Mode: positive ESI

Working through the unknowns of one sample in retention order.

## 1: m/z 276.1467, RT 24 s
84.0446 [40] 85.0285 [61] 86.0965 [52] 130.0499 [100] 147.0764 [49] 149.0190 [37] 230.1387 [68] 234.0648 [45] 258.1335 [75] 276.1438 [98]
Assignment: Low-mass fragments fit 86.0965 C5H12N+, 85.0285 C4H5O2+, 84.0446 C4H6NO+. Possible markers: 86.0965 (leucine or isoleucine immonium), 84.0446 (glutamate or glutamine fragment).

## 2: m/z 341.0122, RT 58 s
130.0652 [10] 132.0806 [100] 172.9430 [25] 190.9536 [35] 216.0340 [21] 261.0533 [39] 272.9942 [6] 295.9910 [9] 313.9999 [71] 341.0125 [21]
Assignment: Low-mass fragments fit 132.0806 C9H10N+, 130.0652 C9H8N+.

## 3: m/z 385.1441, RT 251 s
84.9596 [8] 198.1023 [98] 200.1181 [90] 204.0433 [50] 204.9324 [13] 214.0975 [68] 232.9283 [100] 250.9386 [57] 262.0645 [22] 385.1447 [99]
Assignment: Ion C18H21N6O2S+, likely [M+H]+ of C18H20N6O2S; structure open.
Possible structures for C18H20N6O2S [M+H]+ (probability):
- 23% Cc1cc(C)nc(Nc2ccc(S(=O)(=O)Nc3nc(C)cc(C)n3)cc2)n1 (in silico)
- 77% not listed
Fragment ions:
- 200.1181 = C12H14N3+
- 214.0975 = C12H12N3O+
- 262.0645 = C12H12N3O2S+
- 385.1447 = C18H21N6O2S+ (precursor)

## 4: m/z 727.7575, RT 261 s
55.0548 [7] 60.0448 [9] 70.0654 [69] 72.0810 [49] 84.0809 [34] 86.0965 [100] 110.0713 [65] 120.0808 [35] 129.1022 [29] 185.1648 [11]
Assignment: Low-mass fragments fit 129.1022 C6H13N2O+, 120.0808 C8H10N+, 110.0713 C5H8N3+, 86.0965 C5H12N+, 84.0809 C5H10N+, 72.0810 C4H10N+, 70.0654 C4H8N+, 60.0448 C2H6NO+, 55.0548 C4H7+. Possible markers: 120.0808 (phenylalanine immonium), 110.0713 (histidine immonium), 86.0965 (leucine or isoleucine immonium).

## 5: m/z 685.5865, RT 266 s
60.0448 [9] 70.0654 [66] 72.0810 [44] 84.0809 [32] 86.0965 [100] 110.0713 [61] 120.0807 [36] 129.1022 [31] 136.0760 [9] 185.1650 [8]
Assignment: Low-mass fragments fit 136.0760 C8H10NO+, 129.1022 C6H13N2O+, 120.0807 C8H10N+, 110.0713 C5H8N3+, 86.0965 C5H12N+, 84.0809 C5H10N+, 72.0810 C4H10N+, 70.0654 C4H8N+, 60.0448 C2H6NO+. Possible markers: 120.0807 (phenylalanine immonium), 110.0713 (histidine immonium), 86.0965 (leucine or isoleucine immonium).

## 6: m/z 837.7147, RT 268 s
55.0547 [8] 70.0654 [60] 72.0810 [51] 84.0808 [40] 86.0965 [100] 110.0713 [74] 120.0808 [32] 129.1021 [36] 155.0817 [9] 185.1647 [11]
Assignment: Low-mass fragments fit 155.0817 C7H11N2O2+, 129.1021 C6H13N2O+, 120.0808 C8H10N+, 110.0713 C5H8N3+, 86.0965 C5H12N+, 84.0808 C5H10N+, 72.0810 C4H10N+, 70.0654 C4H8N+, 55.0547 C4H7+. Possible markers: 120.0808 (phenylalanine immonium), 110.0713 (histidine immonium), 86.0965 (leucine or isoleucine immonium).

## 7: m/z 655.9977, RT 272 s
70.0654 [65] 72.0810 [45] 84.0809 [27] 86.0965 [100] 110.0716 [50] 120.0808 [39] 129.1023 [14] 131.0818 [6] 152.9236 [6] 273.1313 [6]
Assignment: Low-mass fragments fit 131.0818 C5H11N2O2+, 129.1023 C6H13N2O+, 120.0808 C8H10N+, 110.0716 C5H8N3+, 86.0965 C5H12N+, 84.0809 C5H10N+, 72.0810 C4H10N+, 70.0654 C4H8N+. Possible markers: 120.0808 (phenylalanine immonium), 110.0716 (histidine immonium), 86.0965 (leucine or isoleucine immonium).

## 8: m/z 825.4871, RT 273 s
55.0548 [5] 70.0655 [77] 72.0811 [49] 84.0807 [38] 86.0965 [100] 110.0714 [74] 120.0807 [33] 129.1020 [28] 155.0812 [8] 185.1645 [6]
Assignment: Low-mass fragments fit 129.1020 C6H13N2O+, 120.0807 C8H10N+, 110.0714 C5H8N3+, 86.0965 C5H12N+, 84.0807 C5H10N+, 72.0811 C4H10N+, 70.0655 C4H8N+, 55.0548 C4H7+. Possible markers: 120.0807 (phenylalanine immonium), 110.0714 (histidine immonium), 86.0965 (leucine or isoleucine immonium).
